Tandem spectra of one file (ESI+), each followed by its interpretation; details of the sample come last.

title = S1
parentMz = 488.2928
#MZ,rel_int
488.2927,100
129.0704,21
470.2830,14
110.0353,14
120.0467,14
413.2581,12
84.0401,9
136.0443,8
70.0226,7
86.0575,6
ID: Precursor loses C2H5NO2 to 413.2581. Elutes at 229 s.

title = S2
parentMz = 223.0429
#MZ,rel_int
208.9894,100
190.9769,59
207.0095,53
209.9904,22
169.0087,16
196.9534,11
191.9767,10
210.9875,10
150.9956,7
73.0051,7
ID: Likely inorganic or metal-containing ion. A better scan would help confirm this. Elutes at 238 s.

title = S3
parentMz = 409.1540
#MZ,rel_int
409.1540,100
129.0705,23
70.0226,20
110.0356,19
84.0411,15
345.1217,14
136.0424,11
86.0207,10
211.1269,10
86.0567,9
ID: Unknown. Elutes at 251 s.

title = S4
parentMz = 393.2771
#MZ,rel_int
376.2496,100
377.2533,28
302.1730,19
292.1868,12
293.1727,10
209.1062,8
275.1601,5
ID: Candidate ion formulas, none certain: C22H37N2O4+ (36% of fragment height). Precursor loses NH3 to 376.2496. Elutes at 262 s.

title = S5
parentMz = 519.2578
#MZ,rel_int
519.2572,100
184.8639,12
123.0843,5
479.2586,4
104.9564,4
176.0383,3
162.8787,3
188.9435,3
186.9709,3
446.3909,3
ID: Tentative composition C27H34F3N4O3+. A better scan would help confirm this. Elutes at 385 s.

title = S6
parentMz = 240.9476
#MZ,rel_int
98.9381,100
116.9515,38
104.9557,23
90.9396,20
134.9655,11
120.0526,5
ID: Likely inorganic or metal-containing ion. Elutes at 567 s.

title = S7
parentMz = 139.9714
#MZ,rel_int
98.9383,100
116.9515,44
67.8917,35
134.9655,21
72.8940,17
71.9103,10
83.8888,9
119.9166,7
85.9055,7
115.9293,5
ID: Likely inorganic or metal-containing ion. Elutes at 581 s.

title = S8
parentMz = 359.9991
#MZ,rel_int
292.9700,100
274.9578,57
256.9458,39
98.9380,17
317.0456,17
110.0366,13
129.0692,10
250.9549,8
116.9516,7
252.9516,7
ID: Likely inorganic or metal-containing ion. Elutes at 583 s.

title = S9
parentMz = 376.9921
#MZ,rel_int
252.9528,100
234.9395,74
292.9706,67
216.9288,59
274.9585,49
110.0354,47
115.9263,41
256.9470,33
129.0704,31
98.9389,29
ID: Likely inorganic or metal-containing ion. Elutes at 585 s.

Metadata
Organism or sample type: Paenibacillus
MS platform: impact HD
Time: 96 h
Medium: Nutrient Broth
Material: bacterial culture extract
Project: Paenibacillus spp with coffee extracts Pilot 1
